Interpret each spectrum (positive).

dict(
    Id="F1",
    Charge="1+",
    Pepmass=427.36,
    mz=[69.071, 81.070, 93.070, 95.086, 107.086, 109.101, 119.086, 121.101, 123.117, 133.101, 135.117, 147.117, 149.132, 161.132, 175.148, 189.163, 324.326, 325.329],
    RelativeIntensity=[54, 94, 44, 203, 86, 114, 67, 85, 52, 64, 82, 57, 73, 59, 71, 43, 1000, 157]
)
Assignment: Small ions: 161.132 C12H17+, 149.132 C11H17+, 147.117 C11H15+, 135.117 C10H15+, 133.101 C10H13+, 123.117 C9H15+, 119.086 C9H11+, 109.101 C8H13+, 107.086 C8H11+, 95.086 C7H11+, 81.070 C6H9+. Formula: undetermined. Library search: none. Observed at 6.6 min.

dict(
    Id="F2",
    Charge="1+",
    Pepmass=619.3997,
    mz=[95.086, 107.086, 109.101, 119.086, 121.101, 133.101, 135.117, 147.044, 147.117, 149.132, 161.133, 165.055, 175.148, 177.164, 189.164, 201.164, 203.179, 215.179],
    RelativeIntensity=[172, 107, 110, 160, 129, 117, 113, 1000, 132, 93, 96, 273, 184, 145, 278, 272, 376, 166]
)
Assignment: Small ions: 161.133 C12H17+, 149.132 C11H17+, 147.117 C11H15+, 135.117 C10H15+, 133.101 C10H13+, 119.086 C9H11+, 109.101 C8H13+, 107.086 C8H11+, 95.086 C7H11+. Formula: undetermined. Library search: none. Observed at 6.5 min.

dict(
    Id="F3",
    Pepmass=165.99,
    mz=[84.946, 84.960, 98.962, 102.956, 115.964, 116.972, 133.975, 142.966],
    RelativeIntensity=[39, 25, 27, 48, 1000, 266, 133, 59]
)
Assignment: Likely inorganic or metal-containing ion. Observed at 6.5 min.

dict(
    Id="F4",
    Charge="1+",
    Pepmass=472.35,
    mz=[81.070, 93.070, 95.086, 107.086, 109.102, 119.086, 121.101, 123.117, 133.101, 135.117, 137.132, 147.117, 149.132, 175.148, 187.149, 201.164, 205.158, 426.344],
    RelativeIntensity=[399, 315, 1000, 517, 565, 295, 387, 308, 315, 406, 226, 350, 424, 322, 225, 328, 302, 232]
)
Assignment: C30H47O4+; most likely C30H46O4 as [M+H]+. No structure assigned. Likely class: Prenol lipids. The selected precursor is its M+1 isotope peak. Observed at 6.7 min.

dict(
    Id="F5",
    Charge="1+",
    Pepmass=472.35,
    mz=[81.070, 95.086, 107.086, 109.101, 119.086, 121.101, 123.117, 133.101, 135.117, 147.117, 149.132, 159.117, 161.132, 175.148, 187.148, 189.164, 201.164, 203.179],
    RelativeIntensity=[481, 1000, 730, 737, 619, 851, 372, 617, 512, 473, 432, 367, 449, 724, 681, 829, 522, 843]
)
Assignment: C30H47O4+; most likely C30H46O4 as [M+H]+. No structure assigned. Likely class: Prenol lipids. The selected precursor is its M+1 isotope peak. Observed at 6.6 min.

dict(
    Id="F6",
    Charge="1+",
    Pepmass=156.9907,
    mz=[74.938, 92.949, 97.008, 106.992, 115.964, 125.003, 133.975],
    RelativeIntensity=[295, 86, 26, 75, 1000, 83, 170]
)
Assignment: Likely inorganic or metal-containing ion. Observed at 6.5 min.

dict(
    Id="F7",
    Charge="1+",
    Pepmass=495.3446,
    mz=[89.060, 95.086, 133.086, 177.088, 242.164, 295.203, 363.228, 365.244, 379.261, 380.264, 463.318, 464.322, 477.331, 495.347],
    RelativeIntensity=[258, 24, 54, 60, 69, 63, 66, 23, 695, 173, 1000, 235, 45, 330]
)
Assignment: Small ions: 133.086 C6H13O3+, 89.060 C4H9O2+. Formula: undetermined. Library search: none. Observed at 6.6 min.

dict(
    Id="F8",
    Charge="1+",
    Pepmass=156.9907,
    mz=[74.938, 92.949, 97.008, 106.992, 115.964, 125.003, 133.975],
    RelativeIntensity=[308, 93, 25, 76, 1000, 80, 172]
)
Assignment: Likely inorganic or metal-containing ion. Observed at 6.6 min.

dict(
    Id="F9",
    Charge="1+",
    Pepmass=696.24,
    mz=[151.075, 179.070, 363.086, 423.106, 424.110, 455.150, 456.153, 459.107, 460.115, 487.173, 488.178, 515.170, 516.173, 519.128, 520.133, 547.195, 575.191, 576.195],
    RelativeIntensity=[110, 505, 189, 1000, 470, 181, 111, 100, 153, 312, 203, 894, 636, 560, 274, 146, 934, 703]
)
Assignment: Formula: undetermined. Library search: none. Observed at 6.5 min.

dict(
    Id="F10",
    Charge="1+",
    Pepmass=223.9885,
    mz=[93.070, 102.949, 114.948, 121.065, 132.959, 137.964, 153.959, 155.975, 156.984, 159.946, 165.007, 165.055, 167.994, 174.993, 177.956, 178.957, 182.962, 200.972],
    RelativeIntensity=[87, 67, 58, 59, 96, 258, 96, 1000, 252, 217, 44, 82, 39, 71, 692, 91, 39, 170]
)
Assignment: Likely inorganic or metal-containing ion. Observed at 6.5 min.

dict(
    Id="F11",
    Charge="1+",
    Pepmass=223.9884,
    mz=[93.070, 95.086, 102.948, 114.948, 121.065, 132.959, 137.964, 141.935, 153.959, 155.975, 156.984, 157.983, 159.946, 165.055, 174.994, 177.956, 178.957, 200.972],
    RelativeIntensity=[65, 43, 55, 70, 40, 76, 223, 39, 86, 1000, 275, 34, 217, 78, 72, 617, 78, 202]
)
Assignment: Likely inorganic or metal-containing ion. Observed at 6.7 min.

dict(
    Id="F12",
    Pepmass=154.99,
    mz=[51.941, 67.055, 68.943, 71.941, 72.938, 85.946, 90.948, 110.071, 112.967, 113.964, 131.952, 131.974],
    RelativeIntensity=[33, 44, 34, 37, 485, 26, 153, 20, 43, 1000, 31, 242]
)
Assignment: Likely inorganic or metal-containing ion. Observed at 6.5 min.

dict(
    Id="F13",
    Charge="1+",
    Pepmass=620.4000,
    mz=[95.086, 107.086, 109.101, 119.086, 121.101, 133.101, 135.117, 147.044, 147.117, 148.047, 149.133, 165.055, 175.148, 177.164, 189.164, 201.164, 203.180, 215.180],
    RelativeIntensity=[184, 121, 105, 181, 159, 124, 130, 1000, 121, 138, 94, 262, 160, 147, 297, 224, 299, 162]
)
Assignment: Small ions: 149.133 C11H17+, 147.117 C11H15+, 135.117 C10H15+, 133.101 C10H13+, 119.086 C9H11+, 109.101 C8H13+, 107.086 C8H11+, 95.086 C7H11+. Formula: undetermined. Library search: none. Observed at 6.5 min.

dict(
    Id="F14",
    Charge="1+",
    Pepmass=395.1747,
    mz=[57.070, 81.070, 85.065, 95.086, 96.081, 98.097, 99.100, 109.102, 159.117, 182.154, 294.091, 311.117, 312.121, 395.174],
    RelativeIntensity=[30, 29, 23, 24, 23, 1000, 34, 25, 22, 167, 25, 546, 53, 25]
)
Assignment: Small ions: 98.097 C6H12N+. Formula: undetermined. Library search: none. Observed at 6.6 min.

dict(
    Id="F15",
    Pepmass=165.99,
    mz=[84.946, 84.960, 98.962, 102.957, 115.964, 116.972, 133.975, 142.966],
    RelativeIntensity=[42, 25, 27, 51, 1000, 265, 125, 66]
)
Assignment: Likely inorganic or metal-containing ion. Observed at 6.6 min.

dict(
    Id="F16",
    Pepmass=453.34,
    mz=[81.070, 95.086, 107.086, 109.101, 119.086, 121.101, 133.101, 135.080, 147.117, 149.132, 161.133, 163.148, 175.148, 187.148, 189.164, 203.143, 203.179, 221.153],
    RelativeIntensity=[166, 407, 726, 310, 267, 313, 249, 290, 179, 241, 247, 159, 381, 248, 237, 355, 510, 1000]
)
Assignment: Small ions: 163.148 C12H19+, 161.133 C12H17+, 149.132 C11H17+, 147.117 C11H15+, 135.080 C9H11O+, 133.101 C10H13+, 119.086 C9H11+, 109.101 C8H13+, 107.086 C8H11+, 95.086 C7H11+, 81.070 C6H9+. Formula: undetermined. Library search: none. Observed at 6.6 min.

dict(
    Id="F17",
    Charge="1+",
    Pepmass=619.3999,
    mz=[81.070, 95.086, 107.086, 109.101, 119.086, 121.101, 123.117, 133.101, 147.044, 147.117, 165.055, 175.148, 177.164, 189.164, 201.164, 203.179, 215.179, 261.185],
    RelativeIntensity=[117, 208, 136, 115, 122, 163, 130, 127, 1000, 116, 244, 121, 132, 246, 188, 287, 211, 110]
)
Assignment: Small ions: 147.117 C11H15+, 133.101 C10H13+, 123.117 C9H15+, 119.086 C9H11+, 109.101 C8H13+, 107.086 C8H11+, 95.086 C7H11+, 81.070 C6H9+. Formula: undetermined. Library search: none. Observed at 6.6 min.

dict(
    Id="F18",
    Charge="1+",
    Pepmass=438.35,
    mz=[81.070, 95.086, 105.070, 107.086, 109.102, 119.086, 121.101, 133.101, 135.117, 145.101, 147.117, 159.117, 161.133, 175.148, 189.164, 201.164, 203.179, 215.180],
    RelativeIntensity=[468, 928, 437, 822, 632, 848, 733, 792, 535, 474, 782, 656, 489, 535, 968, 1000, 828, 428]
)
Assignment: Small ions: 161.133 C12H17+, 159.117 C12H15+, 147.117 C11H15+, 145.101 C11H13+, 135.117 C10H15+, 133.101 C10H13+, 119.086 C9H11+, 109.102 C8H13+, 107.086 C8H11+, 105.070 C8H9+, 95.086 C7H11+, 81.070 C6H9+. Formula: undetermined. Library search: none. Observed at 6.6 min.

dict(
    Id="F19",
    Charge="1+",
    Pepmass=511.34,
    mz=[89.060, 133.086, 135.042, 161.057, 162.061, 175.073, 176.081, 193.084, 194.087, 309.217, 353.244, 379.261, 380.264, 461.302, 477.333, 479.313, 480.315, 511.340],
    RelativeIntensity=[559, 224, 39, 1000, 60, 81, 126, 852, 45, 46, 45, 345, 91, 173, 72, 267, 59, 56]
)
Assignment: Small ions: 133.086 C6H13O3+, 89.060 C4H9O2+. Formula: undetermined. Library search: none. Observed at 6.6 min.

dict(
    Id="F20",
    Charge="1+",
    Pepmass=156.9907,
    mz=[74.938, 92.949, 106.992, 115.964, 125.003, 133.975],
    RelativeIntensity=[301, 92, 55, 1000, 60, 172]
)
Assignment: Likely inorganic or metal-containing ion. Observed at 6.6 min.

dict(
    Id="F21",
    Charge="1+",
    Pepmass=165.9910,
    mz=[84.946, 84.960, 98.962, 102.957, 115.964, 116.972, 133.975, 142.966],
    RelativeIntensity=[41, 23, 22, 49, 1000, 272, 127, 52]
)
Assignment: Likely inorganic or metal-containing ion. Observed at 6.6 min.

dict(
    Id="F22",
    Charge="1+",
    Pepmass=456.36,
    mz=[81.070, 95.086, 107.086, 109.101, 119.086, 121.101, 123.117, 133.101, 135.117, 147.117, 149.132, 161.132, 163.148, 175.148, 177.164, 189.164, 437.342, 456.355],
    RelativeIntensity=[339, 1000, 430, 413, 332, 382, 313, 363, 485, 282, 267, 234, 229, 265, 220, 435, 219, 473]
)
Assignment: Small ions: 163.148 C12H19+, 161.132 C12H17+, 149.132 C11H17+, 147.117 C11H15+, 135.117 C10H15+, 133.101 C10H13+, 123.117 C9H15+, 119.086 C9H11+, 109.101 C8H13+, 107.086 C8H11+, 95.086 C7H11+, 81.070 C6H9+. Formula: undetermined. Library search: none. Observed at 6.6 min.

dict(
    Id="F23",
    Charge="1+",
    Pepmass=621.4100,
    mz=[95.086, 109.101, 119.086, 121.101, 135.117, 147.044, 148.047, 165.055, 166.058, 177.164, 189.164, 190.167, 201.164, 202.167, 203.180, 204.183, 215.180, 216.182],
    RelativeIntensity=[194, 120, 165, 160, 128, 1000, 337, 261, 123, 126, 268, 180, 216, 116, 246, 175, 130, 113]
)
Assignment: Small ions: 135.117 C10H15+, 119.086 C9H11+, 109.101 C8H13+, 95.086 C7H11+. Formula: undetermined. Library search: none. Observed at 6.5 min.

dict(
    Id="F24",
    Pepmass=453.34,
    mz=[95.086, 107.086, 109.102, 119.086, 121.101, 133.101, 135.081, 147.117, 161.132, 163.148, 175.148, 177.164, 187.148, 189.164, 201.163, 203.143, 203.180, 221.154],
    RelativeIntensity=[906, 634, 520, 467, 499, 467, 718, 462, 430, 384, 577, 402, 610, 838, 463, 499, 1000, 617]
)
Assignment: Small ions: 163.148 C12H19+, 161.132 C12H17+, 147.117 C11H15+, 135.081 C9H11O+, 133.101 C10H13+, 119.086 C9H11+, 109.102 C8H13+, 107.086 C8H11+, 95.086 C7H11+. Formula: undetermined. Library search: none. Observed at 6.5 min.

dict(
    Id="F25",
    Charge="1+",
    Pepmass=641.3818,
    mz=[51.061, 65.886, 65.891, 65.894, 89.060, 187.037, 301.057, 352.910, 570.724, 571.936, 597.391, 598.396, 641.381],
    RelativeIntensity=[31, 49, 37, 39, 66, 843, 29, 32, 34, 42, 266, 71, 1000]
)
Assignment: Small ions: 89.060 C4H9O2+. Formula: undetermined. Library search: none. Observed at 6.5 min.

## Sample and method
Species: Euphorbiaceae
MS platform: Q-Exactive Plus
Preparation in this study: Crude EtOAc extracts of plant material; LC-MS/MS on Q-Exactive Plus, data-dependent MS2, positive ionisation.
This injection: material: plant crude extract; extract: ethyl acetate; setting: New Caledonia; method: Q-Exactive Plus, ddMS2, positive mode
Data set: New Caledonian Euphorbiaceae part2
